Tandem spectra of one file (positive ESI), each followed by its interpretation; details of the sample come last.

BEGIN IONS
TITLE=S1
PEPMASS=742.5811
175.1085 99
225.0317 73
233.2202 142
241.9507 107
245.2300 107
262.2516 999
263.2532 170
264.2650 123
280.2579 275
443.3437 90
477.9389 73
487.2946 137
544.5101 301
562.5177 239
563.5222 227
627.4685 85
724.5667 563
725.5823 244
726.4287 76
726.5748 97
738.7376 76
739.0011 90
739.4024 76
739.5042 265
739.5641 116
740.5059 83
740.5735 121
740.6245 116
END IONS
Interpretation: Best ion formula, uncertain: C42H80NO9+. This scan alone may not settle the call. Eluted at 531 s.

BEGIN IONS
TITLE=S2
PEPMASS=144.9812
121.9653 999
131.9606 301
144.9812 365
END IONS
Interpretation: Likely inorganic or metal-containing ion. (p = 0.80). Eluted at 534 s.

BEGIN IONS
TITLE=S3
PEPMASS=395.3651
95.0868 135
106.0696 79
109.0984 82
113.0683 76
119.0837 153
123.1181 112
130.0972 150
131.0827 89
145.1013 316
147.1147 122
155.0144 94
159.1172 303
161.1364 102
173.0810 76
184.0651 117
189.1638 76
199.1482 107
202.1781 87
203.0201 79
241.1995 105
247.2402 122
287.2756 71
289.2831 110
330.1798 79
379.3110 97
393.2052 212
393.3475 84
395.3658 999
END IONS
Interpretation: Best ion formula, uncertain: C29H47+. This scan alone may not settle the call. Eluted at 535 s.

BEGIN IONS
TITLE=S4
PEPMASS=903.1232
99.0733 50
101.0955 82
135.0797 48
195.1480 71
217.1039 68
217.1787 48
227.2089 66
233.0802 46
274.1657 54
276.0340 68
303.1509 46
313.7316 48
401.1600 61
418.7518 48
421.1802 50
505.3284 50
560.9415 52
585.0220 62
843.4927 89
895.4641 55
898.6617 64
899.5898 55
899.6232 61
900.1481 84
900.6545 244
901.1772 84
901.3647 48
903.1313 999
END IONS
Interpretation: Low-mass fragments fit 135.0797 C9H11O+, 101.0955 C6H13O+. No formula scored well. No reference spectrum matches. Eluted at 537 s.

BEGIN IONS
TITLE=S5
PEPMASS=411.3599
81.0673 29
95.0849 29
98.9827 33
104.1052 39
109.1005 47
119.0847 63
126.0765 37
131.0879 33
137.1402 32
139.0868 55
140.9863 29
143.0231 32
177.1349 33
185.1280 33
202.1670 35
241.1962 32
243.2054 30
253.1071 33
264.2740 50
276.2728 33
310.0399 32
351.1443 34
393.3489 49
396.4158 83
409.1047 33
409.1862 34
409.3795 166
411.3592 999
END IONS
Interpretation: Best ion formula, uncertain: C29H47O+. This scan alone may not settle the call. Eluted at 538 s.

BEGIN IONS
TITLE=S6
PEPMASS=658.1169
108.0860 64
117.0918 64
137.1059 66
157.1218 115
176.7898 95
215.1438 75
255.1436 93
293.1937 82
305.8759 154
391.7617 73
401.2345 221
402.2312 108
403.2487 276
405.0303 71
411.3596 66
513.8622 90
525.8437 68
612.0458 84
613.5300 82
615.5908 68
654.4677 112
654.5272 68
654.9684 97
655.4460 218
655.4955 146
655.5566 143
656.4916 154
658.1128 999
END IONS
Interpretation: Low-mass fragments fit 157.1218 C9H17O2+, 137.1059 C8H13N2+. No formula scored well. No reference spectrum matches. Eluted at 541 s.

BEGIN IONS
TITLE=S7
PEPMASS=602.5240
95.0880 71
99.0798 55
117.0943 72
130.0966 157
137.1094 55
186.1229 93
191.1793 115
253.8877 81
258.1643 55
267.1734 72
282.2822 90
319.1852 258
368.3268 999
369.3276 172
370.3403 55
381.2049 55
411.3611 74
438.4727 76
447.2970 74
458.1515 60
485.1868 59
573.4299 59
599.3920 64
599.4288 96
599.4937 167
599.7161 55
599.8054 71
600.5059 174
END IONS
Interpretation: Low-mass fragments fit 130.0966 C5H12N3O+, 99.0798 C6H11O+. No formula scored well. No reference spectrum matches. Eluted at 544 s.

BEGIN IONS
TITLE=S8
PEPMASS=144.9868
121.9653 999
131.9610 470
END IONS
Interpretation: Likely inorganic or metal-containing ion. (p = 0.80). Eluted at 580 s.

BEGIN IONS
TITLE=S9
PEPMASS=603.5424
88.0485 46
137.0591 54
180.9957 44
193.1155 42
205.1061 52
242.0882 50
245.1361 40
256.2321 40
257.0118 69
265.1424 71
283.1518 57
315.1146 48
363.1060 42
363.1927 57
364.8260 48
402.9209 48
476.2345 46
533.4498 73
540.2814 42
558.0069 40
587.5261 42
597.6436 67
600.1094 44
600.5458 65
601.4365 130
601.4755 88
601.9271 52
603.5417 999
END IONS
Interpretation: Best ion formula, uncertain: C36H72N2NaO3+. This ion alone may not settle the call. Eluted at 601 s.

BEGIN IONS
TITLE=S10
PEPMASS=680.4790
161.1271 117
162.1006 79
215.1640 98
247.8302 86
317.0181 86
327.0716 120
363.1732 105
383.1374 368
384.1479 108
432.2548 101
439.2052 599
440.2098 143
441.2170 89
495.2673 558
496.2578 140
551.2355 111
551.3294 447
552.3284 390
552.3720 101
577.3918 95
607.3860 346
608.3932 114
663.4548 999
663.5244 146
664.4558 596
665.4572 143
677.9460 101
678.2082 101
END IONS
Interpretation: Best ion formula, uncertain: C42H67NO4P+. This scan alone may not settle the call. Eluted at 604 s.

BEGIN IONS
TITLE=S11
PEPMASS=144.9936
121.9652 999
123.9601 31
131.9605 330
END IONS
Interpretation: Likely inorganic or metal-containing ion. (p = 0.80). Eluted at 612 s.

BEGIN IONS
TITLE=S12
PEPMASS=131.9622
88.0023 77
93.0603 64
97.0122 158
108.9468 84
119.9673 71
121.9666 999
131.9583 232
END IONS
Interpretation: Likely inorganic or metal-containing ion. (p = 0.80). Eluted at 614 s.

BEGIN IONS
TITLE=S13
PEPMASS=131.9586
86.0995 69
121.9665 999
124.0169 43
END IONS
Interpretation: Likely inorganic or metal-containing ion. (p = 0.80). Eluted at 629 s.

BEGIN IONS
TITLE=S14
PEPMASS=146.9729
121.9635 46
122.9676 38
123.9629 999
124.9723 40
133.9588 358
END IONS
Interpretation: Likely inorganic or metal-containing ion. (p = 0.80). Eluted at 630 s.

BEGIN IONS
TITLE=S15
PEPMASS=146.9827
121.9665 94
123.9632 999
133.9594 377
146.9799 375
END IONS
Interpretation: Likely inorganic or metal-containing ion. (p = 0.80). Eluted at 631 s.
